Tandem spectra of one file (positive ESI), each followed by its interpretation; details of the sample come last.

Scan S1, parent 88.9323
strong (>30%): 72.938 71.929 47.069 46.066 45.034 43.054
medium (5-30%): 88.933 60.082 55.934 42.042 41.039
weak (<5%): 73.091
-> Reads as iron adduct ion (FeHO2+). Confidence 0.97.

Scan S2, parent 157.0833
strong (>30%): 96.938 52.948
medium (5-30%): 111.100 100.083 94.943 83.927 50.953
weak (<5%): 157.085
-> Likely inorganic or metal-containing ion. Confidence 0.80.

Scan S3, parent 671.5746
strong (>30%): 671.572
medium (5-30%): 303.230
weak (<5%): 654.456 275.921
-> Best ion formula, uncertain: C47H75O2+. This scan alone may not settle the call.

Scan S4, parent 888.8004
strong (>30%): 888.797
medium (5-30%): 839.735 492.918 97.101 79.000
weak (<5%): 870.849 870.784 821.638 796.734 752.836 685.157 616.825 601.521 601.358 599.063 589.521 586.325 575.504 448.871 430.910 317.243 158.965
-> Composition C56H106NO6+; not identified further.

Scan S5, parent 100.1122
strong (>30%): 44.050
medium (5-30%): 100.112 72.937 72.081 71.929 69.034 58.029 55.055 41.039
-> Best ion formula, uncertain: C6H14N+. The call may need more than this one scan. Confidence 0.84.
Candidates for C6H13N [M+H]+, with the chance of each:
- 9% CC1CCCCN1
- 5% Cyclohexylamine, NC1CCCCC1
- 86% none of these
Assigned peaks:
- 100.112 = C6H14N+ (precursor)
- 72.081 = C4H10N+ (loss of C2H4)
- 55.055 = C4H7+ (loss of C2H7N)
- 44.050 = C2H6N+ (loss of C4H8)
- 41.039 = C3H5+ (loss of C3H9N)

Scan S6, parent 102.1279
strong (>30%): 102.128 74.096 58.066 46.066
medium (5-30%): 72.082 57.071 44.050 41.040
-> Likely Triethylamine, CCN(CC)CC (C6H15N, [M+H]+). Likely class: Organonitrogen compounds. Confidence 0.80.
Candidates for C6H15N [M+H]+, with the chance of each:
- 80% Triethylamine, CCN(CC)CC
- 20% none of these
Assigned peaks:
- 102.128 = C6H16N+ (precursor)
- 74.096 = C4H12N+ (loss of C2H4)
- 72.082 = C4H10N+ (loss of C2H6)
- 58.066 = C3H8N+ (loss of C3H8)
- 46.066 = C2H8N+ (loss of C4H8)
- 44.050 = C2H6N+ (loss of C4H10)

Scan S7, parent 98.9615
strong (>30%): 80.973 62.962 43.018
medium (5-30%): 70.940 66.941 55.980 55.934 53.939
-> Likely inorganic or metal-containing ion. Confidence 0.80.

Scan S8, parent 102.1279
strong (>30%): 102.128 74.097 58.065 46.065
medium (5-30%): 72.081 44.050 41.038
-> Likely Triethylamine, CCN(CC)CC (C6H15N, [M+H]+). Likely class: Organonitrogen compounds. Confidence 0.80.
Candidates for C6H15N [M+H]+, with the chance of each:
- 80% Triethylamine, CCN(CC)CC
- 20% none of these
Assigned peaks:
- 102.128 = C6H16N+ (precursor)
- 74.097 = C4H12N+ (loss of C2H4)
- 72.081 = C4H10N+ (loss of C2H6)
- 58.065 = C3H8N+ (loss of C3H8)
- 46.065 = C2H8N+ (loss of C4H8)
- 44.050 = C2H6N+ (loss of C4H10)
- 41.038 = C3H5+ (loss of C3H11N)

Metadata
Sample origin: Homo sapiens
Instrument: 6545 Q-TOF LC/MS
Study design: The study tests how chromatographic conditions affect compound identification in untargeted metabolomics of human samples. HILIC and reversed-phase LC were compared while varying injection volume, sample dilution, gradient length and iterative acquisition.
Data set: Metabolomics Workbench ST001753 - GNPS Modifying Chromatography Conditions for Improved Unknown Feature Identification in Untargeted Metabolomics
